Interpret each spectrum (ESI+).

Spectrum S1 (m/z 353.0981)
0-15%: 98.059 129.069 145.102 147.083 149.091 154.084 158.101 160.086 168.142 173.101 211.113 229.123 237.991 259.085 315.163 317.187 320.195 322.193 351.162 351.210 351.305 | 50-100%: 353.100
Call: Tentative composition C18H18NaO6+. This scan alone may not settle the call. Elutes at 4.5 min.

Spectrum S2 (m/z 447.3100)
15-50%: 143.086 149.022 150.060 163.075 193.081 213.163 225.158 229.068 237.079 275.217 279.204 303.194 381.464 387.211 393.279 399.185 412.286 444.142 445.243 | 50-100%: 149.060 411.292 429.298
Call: Losses from the precursor: H2O to 429.298, 3 H2O to 393.279. Composition C27H43O5+; not identified further. Much of the strong signal is not assigned to this ion. Elutes at 4.5 min.

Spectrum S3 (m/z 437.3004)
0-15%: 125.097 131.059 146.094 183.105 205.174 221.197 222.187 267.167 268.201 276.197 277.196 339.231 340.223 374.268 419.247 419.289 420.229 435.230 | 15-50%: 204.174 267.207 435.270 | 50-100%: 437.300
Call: Losses from the precursor: H2O to 419.289. Small ions: 125.097 C8H13O+. Elutes at 4.5 min.

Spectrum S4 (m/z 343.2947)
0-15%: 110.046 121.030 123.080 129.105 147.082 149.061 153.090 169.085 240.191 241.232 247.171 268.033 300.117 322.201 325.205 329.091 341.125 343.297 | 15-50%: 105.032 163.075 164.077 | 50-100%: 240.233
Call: Tentative composition C19H39N2O3+. This scan alone may not settle the call. Elutes at 4.5 min.

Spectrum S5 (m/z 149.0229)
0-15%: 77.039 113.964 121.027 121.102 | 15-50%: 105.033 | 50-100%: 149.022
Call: Losses from the precursor: CO2 to 105.033. Composition C8H5O3+; not identified further. This scan alone may not settle the call. Elutes at 4.5 min.

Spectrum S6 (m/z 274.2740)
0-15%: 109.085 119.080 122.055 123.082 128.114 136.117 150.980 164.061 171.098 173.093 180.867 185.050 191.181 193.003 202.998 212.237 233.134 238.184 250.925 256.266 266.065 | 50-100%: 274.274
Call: Tentative composition C16H36NO2+. Elutes at 4.5 min.

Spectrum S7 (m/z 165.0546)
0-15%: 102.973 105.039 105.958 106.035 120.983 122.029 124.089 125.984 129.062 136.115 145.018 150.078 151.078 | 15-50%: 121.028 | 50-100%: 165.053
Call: Composition C9H9O3+; not identified further. This scan alone may not settle the call. Elutes at 4.6 min.

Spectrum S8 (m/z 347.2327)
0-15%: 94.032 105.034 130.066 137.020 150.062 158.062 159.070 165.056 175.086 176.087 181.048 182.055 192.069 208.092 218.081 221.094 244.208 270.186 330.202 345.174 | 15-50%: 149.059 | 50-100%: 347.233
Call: Likely formula C20H30N2O3 ([M+H]+, ion C20H31N2O3+). Elutes at 4.6 min.

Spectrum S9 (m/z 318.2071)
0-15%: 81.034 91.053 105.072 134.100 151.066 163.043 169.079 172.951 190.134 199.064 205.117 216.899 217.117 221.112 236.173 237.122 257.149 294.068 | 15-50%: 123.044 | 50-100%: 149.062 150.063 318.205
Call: Tentative composition C19H28NO3+. Elutes at 4.6 min.

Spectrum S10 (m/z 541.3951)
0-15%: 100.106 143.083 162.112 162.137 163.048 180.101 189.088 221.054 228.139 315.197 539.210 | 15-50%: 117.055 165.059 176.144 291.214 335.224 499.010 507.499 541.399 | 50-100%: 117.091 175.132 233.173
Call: Likely PPG (9), CC(O)COC(C)COC(C)COC(C)COC(C)COC(C)COC(C)COC(C)COC(C)CO (C27H56O10, [M+H]+). Much of the strong signal is not assigned to this ion. Elutes at 4.6 min.

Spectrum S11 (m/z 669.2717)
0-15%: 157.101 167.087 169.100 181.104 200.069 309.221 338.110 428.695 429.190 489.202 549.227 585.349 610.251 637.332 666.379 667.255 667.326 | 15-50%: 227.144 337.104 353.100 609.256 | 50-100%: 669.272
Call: Tentative composition C30H46NaO15+. This scan alone may not settle the call. Elutes at 4.6 min.

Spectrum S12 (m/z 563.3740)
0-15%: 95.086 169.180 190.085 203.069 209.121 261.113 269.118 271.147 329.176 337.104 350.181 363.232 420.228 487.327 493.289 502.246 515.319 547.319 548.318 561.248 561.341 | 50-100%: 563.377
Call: Tentative composition C27H56NaO10+. This ion alone may not settle the call. Elutes at 4.6 min.

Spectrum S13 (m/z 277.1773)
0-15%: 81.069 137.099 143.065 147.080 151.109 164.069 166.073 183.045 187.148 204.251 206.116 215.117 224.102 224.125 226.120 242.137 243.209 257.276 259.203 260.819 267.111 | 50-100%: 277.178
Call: Tentative composition C15H26NaO3+. Elutes at 4.7 min.

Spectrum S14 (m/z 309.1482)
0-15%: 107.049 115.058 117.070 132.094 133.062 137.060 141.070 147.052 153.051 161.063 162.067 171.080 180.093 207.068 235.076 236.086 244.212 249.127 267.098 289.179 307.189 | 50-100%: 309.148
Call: Losses from the precursor: C2H4O2 to 249.127. Composition C20H21O3+; not identified further. Elutes at 4.7 min.

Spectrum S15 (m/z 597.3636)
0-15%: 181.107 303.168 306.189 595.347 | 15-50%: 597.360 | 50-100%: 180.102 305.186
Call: Likely Stercobilinogen, CCC1C(=O)NC(Cc2[nH]c(Cc3[nH]c(CC4NC(=O)C(C)C4CC)c(C)c3CCC(=O)O)c(CCC(=O)O)c2C)C1C (C33H48N4O6, [M+H]+). Elutes at 4.7 min.
Chance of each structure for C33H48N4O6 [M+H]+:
- Stercobilinogen, CCC1C(=O)NC(Cc2[nH]c(Cc3[nH]c(CC4NC(=O)C(C)C4CC)c(C)c3CCC(=O)O)c(CCC(=O)O)c2C)C1C 0.72
- something else 0.28

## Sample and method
Source: Homo sapiens
MS platform: maXis
Study design: Stool samples from people who do or do not consume fermented foods were analysed by untargeted LC-MS/MS to find metabolites linked to fermented food consumption. Samples come from a 4-week longitudinal cohort.
Material: feces
Title: Danone fermentation study
